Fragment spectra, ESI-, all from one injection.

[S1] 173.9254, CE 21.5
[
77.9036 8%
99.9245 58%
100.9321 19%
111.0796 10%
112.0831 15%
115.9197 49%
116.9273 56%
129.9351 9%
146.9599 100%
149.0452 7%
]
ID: Reads as inorganic or metal-containing ion. Retention time: 15.7 min.

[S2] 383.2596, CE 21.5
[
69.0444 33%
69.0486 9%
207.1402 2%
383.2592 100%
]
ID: Ion formula probably C25H35O3-. This scan alone may not settle the call. Retention time: 15.8 min.

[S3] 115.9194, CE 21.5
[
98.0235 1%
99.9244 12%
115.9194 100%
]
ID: Reads as inorganic or metal-containing ion. Retention time: 15.6 min.

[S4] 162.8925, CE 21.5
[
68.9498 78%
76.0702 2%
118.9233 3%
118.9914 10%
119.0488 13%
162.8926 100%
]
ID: Reads as inorganic or metal-containing ion. This scan alone may not settle the call. Retention time: 15.7 min.

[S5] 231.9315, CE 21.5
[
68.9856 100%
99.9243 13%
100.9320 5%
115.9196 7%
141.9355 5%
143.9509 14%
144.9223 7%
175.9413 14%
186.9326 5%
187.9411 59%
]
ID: Reads as inorganic or metal-containing ion. Retention time: 15.6 min.

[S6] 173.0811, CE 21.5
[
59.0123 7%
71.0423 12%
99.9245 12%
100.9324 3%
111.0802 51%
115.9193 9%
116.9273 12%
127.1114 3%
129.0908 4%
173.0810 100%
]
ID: Reads as inorganic or metal-containing ion. This scan alone may not settle the call. Retention time: 15.7 min.

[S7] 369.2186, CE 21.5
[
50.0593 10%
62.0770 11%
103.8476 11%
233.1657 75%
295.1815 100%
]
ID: Ion formula probably C22H29N2O3-. Retention time: 15.7 min.
Peak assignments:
  233.1657 C14H21N2O-
  295.1815 C19H23N2O- (C3H6O2 lost)

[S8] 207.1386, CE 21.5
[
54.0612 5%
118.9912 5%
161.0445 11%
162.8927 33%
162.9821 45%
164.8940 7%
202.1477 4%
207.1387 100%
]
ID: Reads as inorganic or metal-containing ion. The spectrum may be mixed. Retention time: 15.6 min.

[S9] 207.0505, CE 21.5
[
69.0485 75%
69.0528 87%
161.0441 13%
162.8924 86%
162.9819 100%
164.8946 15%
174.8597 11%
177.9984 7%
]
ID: Reads as inorganic or metal-containing ion. The spectrum may be mixed. Retention time: 15.7 min.

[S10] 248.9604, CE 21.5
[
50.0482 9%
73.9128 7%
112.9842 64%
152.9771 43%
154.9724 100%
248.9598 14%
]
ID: Reads as inorganic or metal-containing ion. Retention time: 15.6 min.

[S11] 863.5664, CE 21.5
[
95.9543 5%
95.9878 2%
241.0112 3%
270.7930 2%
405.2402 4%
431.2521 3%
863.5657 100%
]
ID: Ion formula probably C45H84O13P-. Retention time: 15.7 min.
Peak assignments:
  241.0112 C6H10O8P-
  405.2402 C20H38O6P-
  863.5657 precursor

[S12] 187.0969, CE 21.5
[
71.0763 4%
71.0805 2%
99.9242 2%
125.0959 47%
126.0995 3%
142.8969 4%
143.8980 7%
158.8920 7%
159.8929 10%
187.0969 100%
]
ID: Reads as inorganic or metal-containing ion. This scan alone may not settle the call. Retention time: 15.7 min.

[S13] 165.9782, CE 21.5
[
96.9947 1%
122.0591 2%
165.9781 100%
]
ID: Reads as inorganic or metal-containing ion. This scan alone may not settle the call. Retention time: 15.7 min.

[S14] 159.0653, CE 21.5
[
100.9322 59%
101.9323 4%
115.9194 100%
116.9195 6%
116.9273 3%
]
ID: Reads as inorganic or metal-containing ion. The spectrum may be mixed. Retention time: 15.7 min.

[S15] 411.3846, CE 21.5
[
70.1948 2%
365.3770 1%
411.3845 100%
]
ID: Ion formula probably C26H51O3-. This scan alone may not settle the call. Retention time: 15.6 min.

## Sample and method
Source: Solanum lycopersicum
Acquired on: Thermo Q Exactive Plus Orbitrap
Sample: extract: isopropanol/chloroform/methanol lipid extraction; method: C30 reversed phase, negative mode; strain: Moneymaker; material: roots; treatment: hypoxia (48 h waterlogging); chromatography: Reversed phase; Thermo Accucore C30 (150 x 2.1mm,2.6um)
Data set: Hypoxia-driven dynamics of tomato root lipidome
